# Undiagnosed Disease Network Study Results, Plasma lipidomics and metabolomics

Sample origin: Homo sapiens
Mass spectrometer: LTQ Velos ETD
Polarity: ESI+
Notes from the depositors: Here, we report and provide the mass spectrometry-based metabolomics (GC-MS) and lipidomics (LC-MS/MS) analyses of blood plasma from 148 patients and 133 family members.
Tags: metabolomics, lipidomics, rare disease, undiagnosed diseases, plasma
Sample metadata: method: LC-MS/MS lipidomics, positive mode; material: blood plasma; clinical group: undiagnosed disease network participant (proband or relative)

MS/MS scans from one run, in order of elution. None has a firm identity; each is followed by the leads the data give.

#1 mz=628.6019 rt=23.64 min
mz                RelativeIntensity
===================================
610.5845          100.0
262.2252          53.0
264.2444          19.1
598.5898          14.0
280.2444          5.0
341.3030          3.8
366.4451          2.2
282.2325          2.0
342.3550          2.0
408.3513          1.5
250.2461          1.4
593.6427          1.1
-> Likely inorganic or metal-containing ion. This scan alone may not settle the call. Estimated probability 0.78.

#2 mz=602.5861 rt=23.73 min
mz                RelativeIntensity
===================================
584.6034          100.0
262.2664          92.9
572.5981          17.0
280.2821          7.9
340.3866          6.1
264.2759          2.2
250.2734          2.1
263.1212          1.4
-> Composition C40H76NO2+; not identified further. This scan alone may not settle the call. Some main peaks are unassigned, so the spectrum may be mixed.

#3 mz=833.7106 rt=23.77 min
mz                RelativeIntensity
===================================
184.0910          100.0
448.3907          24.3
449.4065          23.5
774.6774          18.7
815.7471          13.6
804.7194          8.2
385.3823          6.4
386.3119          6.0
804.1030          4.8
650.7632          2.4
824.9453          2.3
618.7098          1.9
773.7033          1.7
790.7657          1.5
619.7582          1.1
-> Tentative composition C47H98N2O7P+. This scan alone may not settle the call.

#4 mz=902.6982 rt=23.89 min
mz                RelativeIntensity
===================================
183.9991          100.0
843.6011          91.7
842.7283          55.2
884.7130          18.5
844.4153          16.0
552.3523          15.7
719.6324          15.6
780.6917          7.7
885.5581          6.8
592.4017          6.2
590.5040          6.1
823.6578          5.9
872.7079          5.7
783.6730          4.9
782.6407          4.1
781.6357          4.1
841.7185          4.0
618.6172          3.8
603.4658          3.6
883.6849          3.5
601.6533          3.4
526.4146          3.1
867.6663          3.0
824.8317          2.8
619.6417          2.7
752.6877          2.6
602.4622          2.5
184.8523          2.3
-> Tentative composition C54H97NO7P+. This scan alone may not settle the call.

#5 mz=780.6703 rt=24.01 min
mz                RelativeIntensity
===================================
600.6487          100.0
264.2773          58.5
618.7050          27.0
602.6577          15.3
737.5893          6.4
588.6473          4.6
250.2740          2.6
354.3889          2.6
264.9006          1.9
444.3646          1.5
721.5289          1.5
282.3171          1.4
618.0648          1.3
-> Composition C47H90NO7+; not identified further. This scan alone may not settle the call.

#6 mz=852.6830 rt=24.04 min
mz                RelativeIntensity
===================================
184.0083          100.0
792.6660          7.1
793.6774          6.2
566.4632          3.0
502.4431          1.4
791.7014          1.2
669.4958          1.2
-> Tentative composition C50H95NO7P+. This scan alone may not settle the call.

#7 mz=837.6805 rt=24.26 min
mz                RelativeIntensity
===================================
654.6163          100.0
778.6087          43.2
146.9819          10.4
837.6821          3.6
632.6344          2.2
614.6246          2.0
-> Probably SM 42:1;O2, C47H95N2O6P, as [M+Na]+. Estimated probability 0.83.
Annotated peaks: 146.9819: C2H5NaO4P+; 778.6087: C44H86NNaO6P+ (loss of C3H9N); 837.6821: C47H95N2NaO6P+ (precursor)

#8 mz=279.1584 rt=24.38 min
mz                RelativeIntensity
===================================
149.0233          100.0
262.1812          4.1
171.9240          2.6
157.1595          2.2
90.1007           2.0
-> Likely formula C16H22O4 ([M+H]+, ion C16H23O4+). Likely class: Benzene and substituted derivatives. Estimated probability 0.80.
Annotated peaks: 149.0233: C8H5O3+ (loss of C8H18O)
Ranked candidates for C16H22O4 [M+H]+: Diisobutyl phthalate, CC(C)COC(=O)c1ccccc1C(=O)OCC(C)C: 27%; Dibutyl phthalate, CCCCOC(=O)c1ccccc1C(=O)OCCCC: 8%; Octyl hydrogen phthalate, CCCCCCCCOC(=O)c1ccccc1C(=O)O: 6%; not listed: 59%

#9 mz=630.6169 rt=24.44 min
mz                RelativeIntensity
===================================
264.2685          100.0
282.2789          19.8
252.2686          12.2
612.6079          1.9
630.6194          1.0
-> Tentatively the lipid Cer 42:2;O2 (C42H81NO3, [M+H-H2O]+). Estimated probability 0.67.
Annotated peaks: 252.2686: C17H34N+; 264.2685: C18H34N+; 282.2789: C18H36NO+; 630.6194: C42H80NO2+ (precursor)

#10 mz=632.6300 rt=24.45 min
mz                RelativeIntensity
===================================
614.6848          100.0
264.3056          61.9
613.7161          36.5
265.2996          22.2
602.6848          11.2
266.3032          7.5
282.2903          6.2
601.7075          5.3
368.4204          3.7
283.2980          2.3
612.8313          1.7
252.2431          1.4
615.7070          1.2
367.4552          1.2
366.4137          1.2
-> Likely inorganic or metal-containing ion. Estimated probability 0.80.

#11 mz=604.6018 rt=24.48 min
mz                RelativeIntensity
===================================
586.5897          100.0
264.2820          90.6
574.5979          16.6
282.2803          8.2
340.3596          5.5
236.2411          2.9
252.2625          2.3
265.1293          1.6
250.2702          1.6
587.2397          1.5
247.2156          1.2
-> Probably Cer 40:1;O2, C40H79NO3, as [M+H-H2O]+. This scan alone may not settle the call. Estimated probability 0.71.
Annotated peaks: 586.5897: C40H76NO+ (loss of H2O)

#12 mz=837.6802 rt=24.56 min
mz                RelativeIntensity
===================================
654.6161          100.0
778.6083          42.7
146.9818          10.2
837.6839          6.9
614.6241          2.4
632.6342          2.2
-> Probably SM 42:1;O2, C47H95N2O6P, as [M+Na]+. Estimated probability 0.83.
Annotated peaks: 146.9818: C2H5NaO4P+; 778.6083: C44H86NNaO6P+ (loss of C3H9N); 837.6839: C47H95N2NaO6P+ (precursor)

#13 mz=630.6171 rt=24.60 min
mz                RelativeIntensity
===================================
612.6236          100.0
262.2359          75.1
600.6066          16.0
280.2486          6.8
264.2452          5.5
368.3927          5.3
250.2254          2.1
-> Tentative composition C42H80NO2+. This scan alone may not settle the call. Some main peaks are unassigned, so the spectrum may be mixed.

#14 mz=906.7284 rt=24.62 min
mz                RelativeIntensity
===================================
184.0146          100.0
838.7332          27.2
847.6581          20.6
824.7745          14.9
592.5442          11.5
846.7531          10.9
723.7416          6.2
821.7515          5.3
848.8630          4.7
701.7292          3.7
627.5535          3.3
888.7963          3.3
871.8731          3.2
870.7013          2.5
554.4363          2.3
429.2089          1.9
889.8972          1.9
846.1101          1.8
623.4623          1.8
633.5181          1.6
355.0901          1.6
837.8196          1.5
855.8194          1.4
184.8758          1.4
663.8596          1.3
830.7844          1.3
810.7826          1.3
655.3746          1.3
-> Probably PC O-46:5, C54H100NO7P, as [M+H]+. This scan alone may not settle the call. Estimated probability 0.71.
Annotated peaks: 847.6581: C51H92O7P+ (loss of C3H9N)

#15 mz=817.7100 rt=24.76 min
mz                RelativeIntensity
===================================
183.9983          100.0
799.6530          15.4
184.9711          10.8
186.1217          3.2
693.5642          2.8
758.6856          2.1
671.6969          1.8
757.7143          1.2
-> Tentative composition C47H98N2O6P+. This scan alone may not settle the call. Some main peaks are unassigned, so the spectrum may be mixed.

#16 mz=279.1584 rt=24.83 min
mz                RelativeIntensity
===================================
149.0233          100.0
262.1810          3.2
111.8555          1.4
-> Likely formula C16H22O4 ([M+H]+, ion C16H23O4+). Likely class: Benzene and substituted derivatives. Estimated probability 0.80.
Annotated peaks: 149.0233: C8H5O3+ (loss of C8H18O)
Ranked candidates for C16H22O4 [M+H]+: Dibutyl phthalate, CCCCOC(=O)c1ccccc1C(=O)OCCCC: 27%; Diisobutyl phthalate, CC(C)COC(=O)c1ccccc1C(=O)OCC(C)C: 7%; Octyl hydrogen phthalate, CCCCCCCCOC(=O)c1ccccc1C(=O)O: 7%; not listed: 59%

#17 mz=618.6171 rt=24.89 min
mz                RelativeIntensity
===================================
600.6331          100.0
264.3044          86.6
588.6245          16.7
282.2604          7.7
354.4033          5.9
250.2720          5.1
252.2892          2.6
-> Likely inorganic or metal-containing ion. Estimated probability 0.80.

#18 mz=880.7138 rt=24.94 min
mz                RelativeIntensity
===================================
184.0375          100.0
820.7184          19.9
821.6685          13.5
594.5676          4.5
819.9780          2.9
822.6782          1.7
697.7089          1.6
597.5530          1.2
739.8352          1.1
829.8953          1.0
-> Tentatively the lipid PC O-44:4 (C52H98NO7P, [M+H]+). This scan alone may not settle the call. Estimated probability 0.68.
Annotated peaks: 184.0375: C4H11NO5P+; 821.6685: C49H92NO6P+•

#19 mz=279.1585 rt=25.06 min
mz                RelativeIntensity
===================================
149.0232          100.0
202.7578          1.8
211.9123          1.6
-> Likely formula C16H22O4 ([M+H]+, ion C16H23O4+). Likely class: Benzene and substituted derivatives. Estimated probability 0.77.
Annotated peaks: 149.0232: C8H5O3+ (loss of C8H18O)
Ranked candidates for C16H22O4 [M+H]+: Dibutyl phthalate, CCCCOC(=O)c1ccccc1C(=O)OCCCC: 27%; Diisobutyl phthalate, CC(C)COC(=O)c1ccccc1C(=O)OCC(C)C: 6%; Octyl hydrogen phthalate, CCCCCCCCOC(=O)c1ccccc1C(=O)O: 5%; not listed: 62%
